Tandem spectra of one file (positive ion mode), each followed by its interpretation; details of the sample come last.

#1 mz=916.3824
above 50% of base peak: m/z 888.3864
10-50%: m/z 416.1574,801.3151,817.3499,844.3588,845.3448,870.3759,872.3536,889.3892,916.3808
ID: Losses from the precursor: CO to 888.3864, CH2O2 to 870.3759. RT 90 s.

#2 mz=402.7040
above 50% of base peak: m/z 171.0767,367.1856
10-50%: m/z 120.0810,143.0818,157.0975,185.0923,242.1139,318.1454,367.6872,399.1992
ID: Low-mass fragments fit 171.0767 C7H11N2O3+, 157.0975 C7H13N2O2+, 143.0818 C6H11N2O2+, 120.0810 C8H10N+. RT 91 s.

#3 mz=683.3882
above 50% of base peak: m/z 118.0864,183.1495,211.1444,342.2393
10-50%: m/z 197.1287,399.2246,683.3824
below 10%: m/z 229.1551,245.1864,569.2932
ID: Low-mass fragments fit 118.0864 C5H12NO2+. RT 160 s.

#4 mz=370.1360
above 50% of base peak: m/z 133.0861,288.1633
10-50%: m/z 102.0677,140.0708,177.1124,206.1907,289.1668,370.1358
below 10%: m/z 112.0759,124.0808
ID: Low-mass fragments fit 140.0708 C7H10NO2+, 133.0861 C6H13O3+, 112.0759 C6H10NO+. RT 194 s.

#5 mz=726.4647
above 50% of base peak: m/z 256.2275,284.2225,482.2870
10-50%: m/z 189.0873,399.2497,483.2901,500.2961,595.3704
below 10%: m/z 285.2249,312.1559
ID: No annotation. RT 395 s.

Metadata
Species: Pseudomonas sp. GV091
Instrument: Q Exactive
Study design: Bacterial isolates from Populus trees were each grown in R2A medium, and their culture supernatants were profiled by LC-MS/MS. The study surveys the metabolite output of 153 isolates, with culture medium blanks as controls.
Strain: Pseudomonas sp. GV091
Material: culture supernatant
Extract: methanol-water (1:1)
Medium: R2A
Method: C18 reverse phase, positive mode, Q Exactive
Data set: Populus trees 153 microbial isolates
